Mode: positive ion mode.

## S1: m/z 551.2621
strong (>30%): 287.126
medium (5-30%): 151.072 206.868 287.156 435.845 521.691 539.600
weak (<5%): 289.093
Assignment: Best ion formula, uncertain: C30H40NaO8+. RT 1.5 min.
Fragment ions: m/z 287.126 C15H20NaO4+; m/z 289.093 C12H17O8+

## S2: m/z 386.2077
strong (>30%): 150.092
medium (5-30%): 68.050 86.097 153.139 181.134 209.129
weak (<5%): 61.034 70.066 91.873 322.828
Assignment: Ion C21H28N3O4+, likely [M+H]+ of C21H27N3O4; structure open. Likely class: Carboxylic acids and derivatives. RT 3.3 min.
Fragment ions: m/z 68.050 C4H6N+; m/z 70.066 C4H8N+; m/z 86.097 C5H12N+; m/z 150.092 C9H12NO+; m/z 153.139 C9H17N2+; m/z 181.134 C10H17N2O+; m/z 209.129 C11H17N2O2+

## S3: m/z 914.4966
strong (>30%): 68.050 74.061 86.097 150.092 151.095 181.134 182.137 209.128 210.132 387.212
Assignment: By mass alone: 86.097 C5H12N+, 74.061 C3H8NO+, 68.050 C4H6N+. RT 3.7 min.

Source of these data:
Species: Cyanobacteria
Mass spectrometer: Q Exactive
Study design: Extracts and fractions of a cyanobacterium (strain 2286) were analysed by LC-MS/MS on a Q Exactive to benchmark data-dependent acquisition settings. Runs include crude extract, SPE fractions, and solvent blanks.
This injection: method: Q Exactive positive, data-dependent top 8
Dataset: Cyanobacteria 2286 metabolomics on Q Exactive
